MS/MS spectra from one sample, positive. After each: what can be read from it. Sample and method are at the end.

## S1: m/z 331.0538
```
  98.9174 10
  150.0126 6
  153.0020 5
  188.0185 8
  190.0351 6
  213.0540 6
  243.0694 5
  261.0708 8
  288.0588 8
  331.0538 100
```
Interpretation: The ion is C10H16KN2O8+. Another ion of the same compound would help confirm this. It comes off at 18 s.

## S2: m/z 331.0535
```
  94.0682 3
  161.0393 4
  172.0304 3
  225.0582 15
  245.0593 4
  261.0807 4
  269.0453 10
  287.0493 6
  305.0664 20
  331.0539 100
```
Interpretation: The ion is C10H16KN2O8+. Another ion of the same compound would help confirm this. It comes off at 19 s.

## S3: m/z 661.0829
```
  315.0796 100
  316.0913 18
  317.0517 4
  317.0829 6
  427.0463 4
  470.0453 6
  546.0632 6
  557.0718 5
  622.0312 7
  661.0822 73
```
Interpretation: Candidate ion formulas, none certain: C32H21O16+ (100% of fragment height). It comes off at 29 s.

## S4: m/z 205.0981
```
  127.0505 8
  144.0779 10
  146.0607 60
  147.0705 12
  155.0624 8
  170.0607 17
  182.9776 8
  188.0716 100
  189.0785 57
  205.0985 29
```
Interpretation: Likely Tryptophan, NC(Cc1c[nH]c2ccccc12)C(=O)O (C11H12N2O2, [M+H]+). Likely class: Indoles and derivatives. (p = 0.82). It comes off at 74 s.
Candidates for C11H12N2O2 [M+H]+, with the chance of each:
  Tryptophan, NC(Cc1c[nH]c2ccccc12)C(=O)O 0.82
  not listed 0.18
Annotated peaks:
  127.0505 C5H7N2O2+
  146.0607 C9H8NO+
  170.0607 C11H8NO+
  188.0716 C11H10NO2+
  205.0985 precursor

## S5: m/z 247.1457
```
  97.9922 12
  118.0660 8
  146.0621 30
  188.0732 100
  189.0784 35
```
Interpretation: The ion is C14H19N2O2+. This scan alone may not settle the call. Some main peaks are unassigned, so the spectrum may be mixed. It comes off at 121 s.

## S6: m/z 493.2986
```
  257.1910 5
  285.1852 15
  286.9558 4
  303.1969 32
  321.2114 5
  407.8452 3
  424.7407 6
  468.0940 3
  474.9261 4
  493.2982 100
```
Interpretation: Candidate ion formulas, none certain: C28H45O5S+ (60% of fragment height). It comes off at 178 s.

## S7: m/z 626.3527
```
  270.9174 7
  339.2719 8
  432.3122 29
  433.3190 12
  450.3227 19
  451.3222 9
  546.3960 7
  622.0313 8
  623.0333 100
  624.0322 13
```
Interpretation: Tentative composition C32H52NO11+. This scan alone may not settle the call. Some main peaks are unassigned, so the spectrum may be mixed. It comes off at 210 s.

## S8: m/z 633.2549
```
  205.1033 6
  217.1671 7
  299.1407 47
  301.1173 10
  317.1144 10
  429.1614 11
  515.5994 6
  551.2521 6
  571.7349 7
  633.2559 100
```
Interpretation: Tentative composition C33H37N4O9+. This spectrum alone may not be enough to confirm it. (p = 0.68). It comes off at 221 s.
Annotated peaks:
  205.1033 C16H13+
  217.1671 C9H21N4O2+
  551.2521 C29H35N4O7+
  633.2559 precursor

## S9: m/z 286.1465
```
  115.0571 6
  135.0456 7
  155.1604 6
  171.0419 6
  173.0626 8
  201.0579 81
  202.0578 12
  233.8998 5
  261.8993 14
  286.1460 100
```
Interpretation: Tentative composition C17H20NO3+. It comes off at 235 s.

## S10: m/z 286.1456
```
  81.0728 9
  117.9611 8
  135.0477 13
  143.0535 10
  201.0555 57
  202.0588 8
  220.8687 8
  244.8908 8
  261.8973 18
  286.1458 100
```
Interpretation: The ion is C17H20NO3+. It comes off at 237 s.

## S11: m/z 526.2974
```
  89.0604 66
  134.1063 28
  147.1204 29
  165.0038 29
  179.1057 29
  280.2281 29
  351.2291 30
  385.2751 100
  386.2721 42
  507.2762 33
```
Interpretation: The ion is C27H45NO7P+. This scan alone may not settle the call. It comes off at 252 s.

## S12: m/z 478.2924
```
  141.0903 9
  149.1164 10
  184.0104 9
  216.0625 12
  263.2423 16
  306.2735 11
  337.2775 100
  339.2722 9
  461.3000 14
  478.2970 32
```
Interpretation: Probably LPE 18:2, C23H44NO7P, as [M+H]+. (p = 0.75). It comes off at 254 s.
Annotated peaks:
  141.0903 C8H13O2+
  149.1164 C7H17O3+
  216.0625 C5H15NO6P+
  337.2775 C21H37O3+
  478.2970 precursor

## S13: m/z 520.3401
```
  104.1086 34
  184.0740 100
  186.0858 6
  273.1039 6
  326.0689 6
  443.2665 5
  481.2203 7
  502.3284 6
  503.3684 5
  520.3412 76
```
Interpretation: C26H51NO7P+; most likely C26H50NO7P as [M+H]+. No structure assigned. Likely class: Glycerophospholipids. (p = 0.79). It comes off at 254 s.
Annotated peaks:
  104.1086 C5H14NO+
  502.3284 C26H49NO6P+
  520.3412 precursor

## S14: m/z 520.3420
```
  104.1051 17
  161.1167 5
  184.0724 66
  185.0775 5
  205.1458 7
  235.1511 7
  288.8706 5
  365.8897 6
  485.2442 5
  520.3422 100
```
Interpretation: Tentatively the lipid LPC 18:2 (C26H50NO7P, [M+H]+). (p = 0.58). It comes off at 256 s.
Annotated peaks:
  104.1051 C5H14NO+
  161.1167 C8H17O3+
  184.0724 C5H15NO4P+
  520.3422 precursor

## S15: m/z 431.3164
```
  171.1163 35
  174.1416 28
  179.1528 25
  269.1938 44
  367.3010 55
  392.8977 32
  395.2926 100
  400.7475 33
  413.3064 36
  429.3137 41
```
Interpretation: Mass differences fit H2O to 413.3064, 2 H2O to 395.2926, CH2O2 + H2O to 367.3010. It comes off at 265 s.

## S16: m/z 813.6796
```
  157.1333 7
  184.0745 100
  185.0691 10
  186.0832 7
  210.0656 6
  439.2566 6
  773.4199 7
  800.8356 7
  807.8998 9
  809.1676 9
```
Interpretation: Tentative composition C47H94N2O6P+. (p = 0.58). It comes off at 269 s.
Annotated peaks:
  157.1333 C8H17N2O+

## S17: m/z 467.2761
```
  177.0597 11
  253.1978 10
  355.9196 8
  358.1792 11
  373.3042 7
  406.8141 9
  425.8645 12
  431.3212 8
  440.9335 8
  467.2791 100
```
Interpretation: The ion is C27H40NaO5+. Another ion of the same compound would help confirm this. It comes off at 273 s.

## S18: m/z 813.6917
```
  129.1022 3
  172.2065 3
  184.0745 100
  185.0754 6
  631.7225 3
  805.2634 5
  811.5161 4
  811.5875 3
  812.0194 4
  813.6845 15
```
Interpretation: Probably SM 42:2;O2, C47H93N2O6P, as [M+H]+. This scan alone may not settle the call. (p = 0.82). It comes off at 286 s.

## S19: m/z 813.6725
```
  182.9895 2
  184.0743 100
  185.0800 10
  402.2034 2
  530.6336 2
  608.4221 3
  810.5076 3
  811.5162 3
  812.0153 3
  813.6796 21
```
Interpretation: Tentative composition C47H92N2O6P+. What was isolated is the M+2 isotope of that ion. (p = 0.56). It comes off at 286 s.

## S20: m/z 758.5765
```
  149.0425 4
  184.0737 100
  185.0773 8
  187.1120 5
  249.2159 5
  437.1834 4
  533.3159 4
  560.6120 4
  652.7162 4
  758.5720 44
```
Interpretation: Probably PC 34:2, C42H80NO8P, as [M+H]+. (p = 0.75). It comes off at 298 s.
Annotated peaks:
  187.1120 C13H15O+
  758.5720 precursor

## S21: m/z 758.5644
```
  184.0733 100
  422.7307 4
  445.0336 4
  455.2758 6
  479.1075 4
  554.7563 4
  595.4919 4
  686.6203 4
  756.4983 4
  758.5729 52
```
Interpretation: Probably PC 34:2, C42H80NO8P, as [M+H]+. (p = 0.89). It comes off at 300 s.
Annotated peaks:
  184.0733 C5H15NO4P+
  455.2758 C21H44O8P+
  758.5729 precursor

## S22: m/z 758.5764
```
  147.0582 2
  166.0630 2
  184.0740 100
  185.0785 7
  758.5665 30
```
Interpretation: Probably PC 34:2, C42H80NO8P, as [M+H]+. (p = 0.85). It comes off at 318 s.

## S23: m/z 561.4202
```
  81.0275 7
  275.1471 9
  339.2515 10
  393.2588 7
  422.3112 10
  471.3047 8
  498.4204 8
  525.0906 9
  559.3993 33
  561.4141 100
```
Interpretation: Tentative composition C32H58NaO6+. This scan alone may not settle the call. It comes off at 319 s.

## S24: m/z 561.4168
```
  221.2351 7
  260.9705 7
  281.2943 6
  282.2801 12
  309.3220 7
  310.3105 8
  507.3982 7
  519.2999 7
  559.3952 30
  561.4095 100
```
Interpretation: Tentative composition C32H58NaO6+. This scan alone may not settle the call. It comes off at 321 s.

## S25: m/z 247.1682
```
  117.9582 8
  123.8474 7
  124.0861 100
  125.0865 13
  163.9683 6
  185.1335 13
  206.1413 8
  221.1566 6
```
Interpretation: Tentative composition C12H19N6+. This scan alone may not settle the call. (p = 0.83). It comes off at 321 s.
Annotated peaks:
  124.0861 C6H10N3+
  206.1413 C10H16N5+

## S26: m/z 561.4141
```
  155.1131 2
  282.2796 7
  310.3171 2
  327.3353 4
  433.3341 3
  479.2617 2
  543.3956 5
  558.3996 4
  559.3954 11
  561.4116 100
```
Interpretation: Tentative composition C32H58NaO6+. This scan alone may not settle the call. It comes off at 324 s.

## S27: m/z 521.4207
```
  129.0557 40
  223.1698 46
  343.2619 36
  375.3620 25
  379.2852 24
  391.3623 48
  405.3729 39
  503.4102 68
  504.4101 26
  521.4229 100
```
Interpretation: Tentative composition C32H57O5+. This scan alone may not settle the call. (p = 0.75). It comes off at 324 s.
Annotated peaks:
  129.0557 C6H9O3+
  223.1698 C14H23O2+
  375.3620 C26H47O+
  379.2852 C23H39O4+
  405.3729 C27H49O2+
  503.4102 C32H55O4+
  521.4229 precursor

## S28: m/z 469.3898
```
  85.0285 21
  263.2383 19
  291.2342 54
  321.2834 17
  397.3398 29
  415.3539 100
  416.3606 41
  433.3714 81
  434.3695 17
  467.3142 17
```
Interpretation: Tentative composition C28H53O5+. (p = 0.56). It comes off at 324 s.
Annotated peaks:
  85.0285 C4H5O2+
  263.2383 C18H31O+
  415.3539 C28H47O2+
  433.3714 C28H49O3+

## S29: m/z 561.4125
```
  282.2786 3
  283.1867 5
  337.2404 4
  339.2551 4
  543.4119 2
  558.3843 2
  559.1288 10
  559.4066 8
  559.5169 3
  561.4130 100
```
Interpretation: Tentative composition C32H58NaO6+. This scan alone may not settle the call. It comes off at 325 s.

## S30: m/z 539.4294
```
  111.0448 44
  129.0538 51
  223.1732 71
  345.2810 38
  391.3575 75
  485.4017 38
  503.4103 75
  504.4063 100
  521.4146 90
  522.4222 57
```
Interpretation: Tentative composition C32H59O6+. This scan alone may not settle the call. (p = 0.76). It comes off at 325 s.
Annotated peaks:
  111.0448 C6H7O2+
  129.0538 C6H9O3+
  391.3575 C26H47O2+
  485.4017 C32H53O3+
  503.4103 C32H55O4+
  521.4146 C32H57O5+

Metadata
Sample origin: Homo sapiens
MS platform: maXis
Preparation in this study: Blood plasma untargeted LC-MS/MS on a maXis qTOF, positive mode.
Run details: clinical group: before antibiotics; time: 000 min after dosing; method: LC-MS/MS positive mode maXis; material: blood plasma; treatment: probe drugs (omeprazole, dextromethorphan, caffeine, midazolam)
Data set: INN - Drug Metabolism Blood
